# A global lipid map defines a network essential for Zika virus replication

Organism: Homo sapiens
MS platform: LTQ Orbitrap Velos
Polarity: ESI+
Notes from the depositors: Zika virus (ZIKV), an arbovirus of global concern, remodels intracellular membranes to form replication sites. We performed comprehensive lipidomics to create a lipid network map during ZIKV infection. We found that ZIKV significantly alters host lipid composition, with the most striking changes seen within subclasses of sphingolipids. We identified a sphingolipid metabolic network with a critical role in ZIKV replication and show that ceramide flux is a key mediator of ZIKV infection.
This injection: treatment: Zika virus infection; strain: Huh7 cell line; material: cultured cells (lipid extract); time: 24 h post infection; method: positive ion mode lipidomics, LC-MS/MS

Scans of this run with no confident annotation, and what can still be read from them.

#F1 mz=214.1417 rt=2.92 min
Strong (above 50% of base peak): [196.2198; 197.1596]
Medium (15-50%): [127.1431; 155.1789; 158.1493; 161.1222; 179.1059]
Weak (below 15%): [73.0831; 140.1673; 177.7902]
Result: Losses from the precursor: H2O + NH3 to 179.1059. Formula: undetermined. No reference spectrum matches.

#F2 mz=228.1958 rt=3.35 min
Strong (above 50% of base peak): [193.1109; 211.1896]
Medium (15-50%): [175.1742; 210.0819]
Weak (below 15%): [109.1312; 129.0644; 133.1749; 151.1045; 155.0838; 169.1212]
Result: Ion formula probably C13H26NO2+. This scan alone may not settle the call. Some main peaks are unassigned, so the spectrum may be mixed.

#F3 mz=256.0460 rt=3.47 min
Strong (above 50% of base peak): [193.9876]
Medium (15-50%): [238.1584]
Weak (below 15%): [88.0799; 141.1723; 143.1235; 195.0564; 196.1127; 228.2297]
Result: Ion formula C11H14NO2S2+; adduct and structure open. This scan alone may not settle the call. Some main peaks are unassigned, so the spectrum may be mixed.

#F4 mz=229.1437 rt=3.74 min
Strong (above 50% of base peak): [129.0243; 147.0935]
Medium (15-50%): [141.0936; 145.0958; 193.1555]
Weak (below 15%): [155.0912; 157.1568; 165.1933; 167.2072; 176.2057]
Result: Ion formula probably C12H21O4+. This scan alone may not settle the call. Some main peaks are unassigned, so the spectrum may be mixed.

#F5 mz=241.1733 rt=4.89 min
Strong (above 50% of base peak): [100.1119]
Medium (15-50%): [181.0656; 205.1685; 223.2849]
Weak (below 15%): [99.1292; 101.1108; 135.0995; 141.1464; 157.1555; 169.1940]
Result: [M+H]+ of C13H24N2S; best candidate, uncertain: N,N'-Dicyclohexylthiourea, S=C(NC1CCCCC1)NC1CCCCC1. Estimated probability 0.70.
Peaks: 100.1119 C6H14N+ loss of C7H11NS

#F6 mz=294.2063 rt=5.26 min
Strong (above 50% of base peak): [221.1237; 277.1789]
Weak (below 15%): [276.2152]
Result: Ion formula probably C17H28NO3+. Estimated probability 0.72.
Peaks: 277.1789 C17H25O3+ loss of NH3

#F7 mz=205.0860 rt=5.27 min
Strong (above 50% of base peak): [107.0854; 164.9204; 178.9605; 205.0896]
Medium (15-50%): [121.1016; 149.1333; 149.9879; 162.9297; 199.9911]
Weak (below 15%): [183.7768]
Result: Reads as inorganic or metal-containing ion. This scan alone may not settle the call. Estimated probability 0.78.

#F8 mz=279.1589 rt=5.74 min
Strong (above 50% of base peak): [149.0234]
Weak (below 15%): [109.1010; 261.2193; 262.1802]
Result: Ion C16H23O4+, likely [M+H]+ of C16H22O4; structure open. Class: Benzene and substituted derivatives. Estimated probability 0.98.
Peaks: 109.1010 C8H13+ loss of C8H10O4; 149.0234 C8H5O3+ loss of C8H18O
Structure candidates for C16H22O4 [M+H]+, most likely first: Dibutyl phthalate, CCCCOC(=O)c1ccccc1C(=O)OCCCC, p=0.30; Diisobutyl phthalate, CC(C)COC(=O)c1ccccc1C(=O)OCC(C)C, p=0.07; MEHP, CCCCC(CC)COC(=O)c1ccccc1C(=O)O, p=0.05; none of these, p=0.58

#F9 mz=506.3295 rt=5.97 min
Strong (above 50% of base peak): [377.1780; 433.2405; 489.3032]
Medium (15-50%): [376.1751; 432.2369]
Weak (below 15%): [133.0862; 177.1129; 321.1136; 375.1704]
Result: Losses from the precursor: NH3 to 489.3032. Formula candidates: C29H48NO4S+, score 0.53; C23H49NNaO9+, score 0.47. Assuming C29H48NO4S+: peaks explained: 489.3032 C29H45O4S+, 433.2405 C25H37O4S+, 377.1780 C21H29O4S+. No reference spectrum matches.

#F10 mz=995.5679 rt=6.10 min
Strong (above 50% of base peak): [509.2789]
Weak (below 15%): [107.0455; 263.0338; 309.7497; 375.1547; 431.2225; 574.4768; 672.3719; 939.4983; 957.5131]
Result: Ion C58H86NaO8P2+, likely [2M+Na]+ of C29H43O4P; structure open. This ion alone may not settle the call. Estimated probability 0.88.

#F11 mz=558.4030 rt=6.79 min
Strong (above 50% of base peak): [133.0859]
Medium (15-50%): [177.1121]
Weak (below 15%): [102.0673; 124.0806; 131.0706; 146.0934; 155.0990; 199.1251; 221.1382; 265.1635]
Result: By mass alone: 133.0859 C6H13O3+, 131.0706 C6H11O3+. Formula: undetermined. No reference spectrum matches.

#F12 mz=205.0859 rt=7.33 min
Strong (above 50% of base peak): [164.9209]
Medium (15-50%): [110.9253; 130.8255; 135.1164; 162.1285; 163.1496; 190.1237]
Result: Reads as inorganic or metal-containing ion. This scan alone may not settle the call. Estimated probability 0.78.

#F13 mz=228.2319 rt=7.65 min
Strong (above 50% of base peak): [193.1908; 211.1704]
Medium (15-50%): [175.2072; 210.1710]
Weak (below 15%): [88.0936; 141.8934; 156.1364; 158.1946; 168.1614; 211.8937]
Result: Ion formula probably C14H30NO+. This scan alone may not settle the call. Some main peaks are unassigned, so the spectrum may be mixed.

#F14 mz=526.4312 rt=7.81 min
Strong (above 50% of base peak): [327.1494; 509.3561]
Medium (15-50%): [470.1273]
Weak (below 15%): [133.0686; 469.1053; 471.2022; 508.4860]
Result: Ion formula C27H60NO8+; adduct and structure open. This scan alone may not settle the call. Some main peaks are unassigned, so the spectrum may be mixed.

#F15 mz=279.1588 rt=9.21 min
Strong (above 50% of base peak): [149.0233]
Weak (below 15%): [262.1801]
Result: Ion C16H23O4+, likely [M+H]+ of C16H22O4; structure open. Estimated probability 0.76.
Peaks: 149.0233 C8H5O3+ loss of C8H18O
Structure candidates for C16H22O4 [M+H]+, most likely first: Dibutyl phthalate, CCCCOC(=O)c1ccccc1C(=O)OCCCC, p=0.29; Diisobutyl phthalate, CC(C)COC(=O)c1ccccc1C(=O)OCC(C)C, p=0.08; Octyl hydrogen phthalate, CCCCCCCCOC(=O)c1ccccc1C(=O)O, p=0.06; none of these, p=0.57
